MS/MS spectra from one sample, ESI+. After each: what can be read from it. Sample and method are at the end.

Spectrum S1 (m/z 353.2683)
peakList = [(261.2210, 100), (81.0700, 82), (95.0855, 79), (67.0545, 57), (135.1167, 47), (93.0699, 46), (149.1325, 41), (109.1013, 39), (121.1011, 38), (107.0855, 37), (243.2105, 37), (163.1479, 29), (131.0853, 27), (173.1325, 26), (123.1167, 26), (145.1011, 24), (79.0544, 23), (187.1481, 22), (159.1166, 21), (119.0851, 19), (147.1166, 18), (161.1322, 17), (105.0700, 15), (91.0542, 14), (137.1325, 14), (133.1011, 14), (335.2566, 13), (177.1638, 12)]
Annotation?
Tentatively the lipid MG 18:3 (C21H36O4, [M+H]+). RT 333 s.
Fragment ions: 67.0545 C5H7+ | 79.0544 C6H7+ | 81.0700 C6H9+ | 91.0542 C7H7+ | 93.0699 C7H9+ | 95.0855 C7H11+ | 105.0700 C8H9+ | 107.0855 C8H11+ | 109.1013 C8H13+ | 119.0851 C9H11+ | 121.1011 C9H13+ | 123.1167 C9H15+ | 131.0853 C10H11+ | 133.1011 C10H13+ | 135.1167 C10H15+ | 137.1325 C10H17+ | 145.1011 C11H13+ | 147.1166 C11H15+ | 149.1325 C11H17+ | 159.1166 C12H15+ | 161.1322 C12H17+ | 163.1479 C12H19+ | 173.1325 C13H17+ | 177.1638 C13H21+ | 187.1481 C14H19+ | 243.2105 C18H27+ | 261.2210 C18H29O+ | 335.2566 C21H35O3+

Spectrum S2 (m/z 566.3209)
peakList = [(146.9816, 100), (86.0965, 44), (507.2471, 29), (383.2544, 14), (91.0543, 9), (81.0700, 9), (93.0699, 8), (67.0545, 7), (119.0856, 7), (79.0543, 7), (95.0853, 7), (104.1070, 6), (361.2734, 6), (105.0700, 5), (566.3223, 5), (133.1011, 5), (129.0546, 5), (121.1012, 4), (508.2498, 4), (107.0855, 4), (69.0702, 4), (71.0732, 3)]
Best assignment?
Likely formula C28H50NO7P ([M+Na]+, ion C28H50NNaO7P+). RT 356 s.
Fragment ions: 67.0545 C5H7+ | 79.0543 C6H7+ | 81.0700 C6H9+ | 86.0965 C5H12N+ | 91.0543 C7H7+ | 93.0699 C7H9+ | 95.0853 C7H11+ | 104.1070 C5H14NO+ | 105.0700 C8H9+ | 119.0856 C9H11+ | 121.1012 C9H13+ | 129.0546 C6H9O3+ | 133.1011 C10H13+ | 146.9816 C2H5NaO4P+ | 361.2734 C23H37O3+ | 507.2471 C25H41NaO7P+ | 566.3223 C28H50NNaO7P+ (precursor)

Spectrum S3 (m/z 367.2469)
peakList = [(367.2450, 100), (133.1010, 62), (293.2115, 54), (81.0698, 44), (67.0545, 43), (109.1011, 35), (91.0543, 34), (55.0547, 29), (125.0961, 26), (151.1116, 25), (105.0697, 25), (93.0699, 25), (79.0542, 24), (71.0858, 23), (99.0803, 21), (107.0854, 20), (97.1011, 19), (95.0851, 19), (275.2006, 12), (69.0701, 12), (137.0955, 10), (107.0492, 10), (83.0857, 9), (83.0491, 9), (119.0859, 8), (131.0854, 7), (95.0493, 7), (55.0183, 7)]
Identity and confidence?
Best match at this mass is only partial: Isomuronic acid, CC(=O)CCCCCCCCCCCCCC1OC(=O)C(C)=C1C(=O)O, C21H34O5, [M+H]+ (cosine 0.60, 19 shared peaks). Tentative formulas, best first: C21H35O5+ (score 0.90, explains 100%). Assuming C21H35O5+: peaks explained: 293.2115 C18H29O3+, 275.2006 C18H27O2+, 151.1116 C10H15O+, 137.0955 C9H13O+, 133.1010 C10H13+, 131.0854 C10H11+, 125.0961 C8H13O+, 119.0859 C9H11+, 109.1011 C8H13+, 107.0854 C8H11+, 107.0492 C7H7O+, 105.0697 C8H9+, 99.0803 C6H11O+, 97.1011 C7H13+, 95.0851 C7H11+, 95.0493 C6H7O+, 93.0699 C7H9+, 91.0543 C7H7+, 83.0857 C6H11+, 83.0491 C5H7O+, 81.0698 C6H9+, 79.0542 C6H7+, 71.0858 C5H11+, 69.0701 C5H9+, 67.0545 C5H7+, 55.0547 C4H7+, 55.0183 C3H3O+. RT 351 s.

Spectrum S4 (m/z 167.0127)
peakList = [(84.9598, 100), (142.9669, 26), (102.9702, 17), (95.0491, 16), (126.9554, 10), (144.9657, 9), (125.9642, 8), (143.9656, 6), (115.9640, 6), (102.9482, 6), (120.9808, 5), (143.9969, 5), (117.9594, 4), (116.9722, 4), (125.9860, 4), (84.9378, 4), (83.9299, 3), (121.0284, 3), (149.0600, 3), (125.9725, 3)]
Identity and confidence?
Reads as inorganic or metal-containing ion. RT 334 s.

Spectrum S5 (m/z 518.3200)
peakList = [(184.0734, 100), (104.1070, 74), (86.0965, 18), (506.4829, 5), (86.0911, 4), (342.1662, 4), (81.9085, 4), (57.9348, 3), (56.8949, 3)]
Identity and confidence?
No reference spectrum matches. Tentative formulas, best first: C24H50NNaO7P+ (score 0.39, explains 72%). Small ions: 104.1070 C5H14NO+, 86.0965 C5H12N+. RT 341 s.

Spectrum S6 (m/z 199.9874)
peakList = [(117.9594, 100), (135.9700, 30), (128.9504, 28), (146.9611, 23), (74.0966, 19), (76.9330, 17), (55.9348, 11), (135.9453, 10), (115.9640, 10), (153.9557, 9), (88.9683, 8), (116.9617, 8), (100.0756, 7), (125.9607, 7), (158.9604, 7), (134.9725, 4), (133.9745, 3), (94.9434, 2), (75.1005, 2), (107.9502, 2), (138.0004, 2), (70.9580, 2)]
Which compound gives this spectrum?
Reads as inorganic or metal-containing ion. RT 347 s.

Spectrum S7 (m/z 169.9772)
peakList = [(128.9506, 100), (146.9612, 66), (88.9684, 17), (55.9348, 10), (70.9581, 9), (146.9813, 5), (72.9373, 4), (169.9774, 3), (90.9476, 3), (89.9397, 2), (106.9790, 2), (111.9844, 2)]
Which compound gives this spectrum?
Reads as inorganic or metal-containing ion. RT 330 s.

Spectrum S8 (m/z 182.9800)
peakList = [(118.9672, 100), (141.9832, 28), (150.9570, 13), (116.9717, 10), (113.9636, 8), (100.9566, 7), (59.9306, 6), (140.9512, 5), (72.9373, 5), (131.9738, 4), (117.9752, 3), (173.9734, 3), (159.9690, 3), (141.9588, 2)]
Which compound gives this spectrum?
Reads as inorganic or metal-containing ion. RT 350 s.

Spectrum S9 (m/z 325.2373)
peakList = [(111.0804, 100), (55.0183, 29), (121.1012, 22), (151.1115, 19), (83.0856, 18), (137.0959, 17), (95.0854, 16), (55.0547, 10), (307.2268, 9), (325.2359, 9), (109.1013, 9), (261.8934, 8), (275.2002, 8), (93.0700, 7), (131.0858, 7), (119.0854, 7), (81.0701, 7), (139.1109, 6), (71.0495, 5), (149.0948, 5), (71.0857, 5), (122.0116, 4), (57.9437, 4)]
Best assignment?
Tentatively the lipid FA 18:3;O2 methyl ester (C19H32O4, [M+H]+). RT 329 s.
Fragment ions: 55.0183 C3H3O+ | 55.0547 C4H7+ | 71.0495 C4H7O+ | 71.0857 C5H11+ | 81.0701 C6H9+ | 83.0856 C6H11+ | 93.0700 C7H9+ | 95.0854 C7H11+ | 109.1013 C8H13+ | 111.0804 C7H11O+ | 119.0854 C9H11+ | 121.1012 C9H13+ | 131.0858 C10H11+ | 137.0959 C9H13O+ | 139.1109 C9H15O+ | 151.1115 C10H15O+ | 275.2002 C18H27O2+ | 307.2268 C19H31O3+ | 325.2359 C19H33O4+ (precursor)

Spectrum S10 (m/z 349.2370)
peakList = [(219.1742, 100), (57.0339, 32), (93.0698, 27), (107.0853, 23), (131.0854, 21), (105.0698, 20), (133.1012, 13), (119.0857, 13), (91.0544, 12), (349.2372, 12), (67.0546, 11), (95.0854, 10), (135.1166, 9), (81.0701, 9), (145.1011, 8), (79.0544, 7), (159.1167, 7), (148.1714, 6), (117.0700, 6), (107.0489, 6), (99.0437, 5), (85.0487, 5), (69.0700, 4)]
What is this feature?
Composition C21H33O4+; not identified further. A better scan would help confirm this. RT 337 s.
Fragment ions: 57.0339 C3H5O+ | 67.0546 C5H7+ | 69.0700 C5H9+ | 79.0544 C6H7+ | 81.0701 C6H9+ | 91.0544 C7H7+ | 93.0698 C7H9+ | 95.0854 C7H11+ | 99.0437 C5H7O2+ | 105.0698 C8H9+ | 107.0489 C7H7O+ | 107.0853 C8H11+ | 117.0700 C9H9+ | 119.0857 C9H11+ | 131.0854 C10H11+ | 133.1012 C10H13+ | 135.1166 C10H15+ | 145.1011 C11H13+ | 159.1167 C12H15+ | 219.1742 C15H23O+ | 349.2372 C21H33O4+ (precursor)
Structure candidates for C21H32O4 [M+H]+, most likely first: 6,7,16-trihydroxyhenicosa-8,10,14-trien-12-yn-2-one, CCCCCC(O)C=CC#CC=CC=CC(O)C(O)CCCC(C)=O, p=0.08 | none of these, p=0.92

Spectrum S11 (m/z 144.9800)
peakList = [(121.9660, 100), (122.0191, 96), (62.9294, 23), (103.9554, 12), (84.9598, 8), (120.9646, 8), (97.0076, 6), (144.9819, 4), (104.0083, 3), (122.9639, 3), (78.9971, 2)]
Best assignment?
Reads as inorganic or metal-containing ion. RT 351 s.

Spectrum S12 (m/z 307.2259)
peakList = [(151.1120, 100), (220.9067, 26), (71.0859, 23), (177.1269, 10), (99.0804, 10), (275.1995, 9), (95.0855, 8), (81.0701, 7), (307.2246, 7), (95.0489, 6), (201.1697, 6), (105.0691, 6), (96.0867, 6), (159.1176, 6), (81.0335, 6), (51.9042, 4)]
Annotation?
Best ion formula, uncertain: C19H31O3+. RT 328 s.
Fragment ions: 71.0859 C5H11+ | 81.0335 C5H5O+ | 81.0701 C6H9+ | 95.0489 C6H7O+ | 95.0855 C7H11+ | 99.0804 C6H11O+ | 105.0691 C8H9+ | 151.1120 C10H15O+ | 159.1176 C12H15+ | 177.1269 C12H17O+ | 275.1995 C18H27O2+ | 307.2246 C19H31O3+ (precursor)

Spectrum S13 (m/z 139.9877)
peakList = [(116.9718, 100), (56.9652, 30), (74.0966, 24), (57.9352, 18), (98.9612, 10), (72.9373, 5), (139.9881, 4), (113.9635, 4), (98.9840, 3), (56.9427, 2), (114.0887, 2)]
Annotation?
Reads as inorganic or metal-containing ion. RT 348 s.

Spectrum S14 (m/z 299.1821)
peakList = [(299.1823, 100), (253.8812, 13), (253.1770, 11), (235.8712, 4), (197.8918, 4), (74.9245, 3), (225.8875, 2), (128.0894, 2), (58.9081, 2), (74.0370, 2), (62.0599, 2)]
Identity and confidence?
Reads as inorganic or metal-containing ion. A better scan would help confirm this. RT 338 s.

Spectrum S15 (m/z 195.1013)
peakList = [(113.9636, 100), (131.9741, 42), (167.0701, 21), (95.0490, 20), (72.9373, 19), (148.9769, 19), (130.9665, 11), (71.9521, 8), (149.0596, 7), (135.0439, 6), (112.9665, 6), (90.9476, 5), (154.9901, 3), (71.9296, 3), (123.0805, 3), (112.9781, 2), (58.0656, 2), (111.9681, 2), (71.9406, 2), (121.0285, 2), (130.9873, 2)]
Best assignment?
Likely formula C11H14O3 ([M+H]+, ion C11H15O3+). Much of the strong signal is not assigned to this ion. RT 331 s.

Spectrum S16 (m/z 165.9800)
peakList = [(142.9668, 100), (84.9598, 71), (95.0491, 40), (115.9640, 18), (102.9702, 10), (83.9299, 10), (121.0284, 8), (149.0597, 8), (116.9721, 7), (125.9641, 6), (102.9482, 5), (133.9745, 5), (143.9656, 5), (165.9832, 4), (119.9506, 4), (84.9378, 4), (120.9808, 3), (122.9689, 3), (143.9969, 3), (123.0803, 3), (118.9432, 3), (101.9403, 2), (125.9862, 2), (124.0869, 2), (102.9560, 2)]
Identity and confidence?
Reads as inorganic or metal-containing ion. RT 330 s.

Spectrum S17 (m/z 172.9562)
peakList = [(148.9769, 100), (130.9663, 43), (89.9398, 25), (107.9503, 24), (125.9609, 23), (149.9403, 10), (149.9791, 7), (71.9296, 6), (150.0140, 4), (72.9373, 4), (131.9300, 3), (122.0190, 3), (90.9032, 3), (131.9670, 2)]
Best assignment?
Reads as inorganic or metal-containing ion. RT 330 s.

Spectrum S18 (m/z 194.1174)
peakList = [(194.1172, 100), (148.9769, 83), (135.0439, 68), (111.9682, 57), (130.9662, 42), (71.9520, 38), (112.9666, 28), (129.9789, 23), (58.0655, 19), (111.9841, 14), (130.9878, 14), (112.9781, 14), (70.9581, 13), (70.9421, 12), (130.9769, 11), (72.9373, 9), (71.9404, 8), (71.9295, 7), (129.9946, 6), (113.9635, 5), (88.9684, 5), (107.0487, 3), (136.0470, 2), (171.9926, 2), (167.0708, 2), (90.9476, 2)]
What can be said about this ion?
Composition C11H16NO2+; not identified further. Much of the strong signal is not assigned to this ion. RT 349 s.

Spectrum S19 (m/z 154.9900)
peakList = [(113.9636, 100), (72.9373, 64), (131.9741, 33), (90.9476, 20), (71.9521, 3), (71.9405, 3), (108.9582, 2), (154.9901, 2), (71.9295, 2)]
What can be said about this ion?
Reads as inorganic or metal-containing ion. RT 355 s.

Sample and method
Species: Mus musculus
Acquired on: Q Exactive
Material: adrenal gland
Extract: methanol-water (1:1)
Method: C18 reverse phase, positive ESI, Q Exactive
Sex: female
Data set: ABX 3D Mouse Plates 17-21
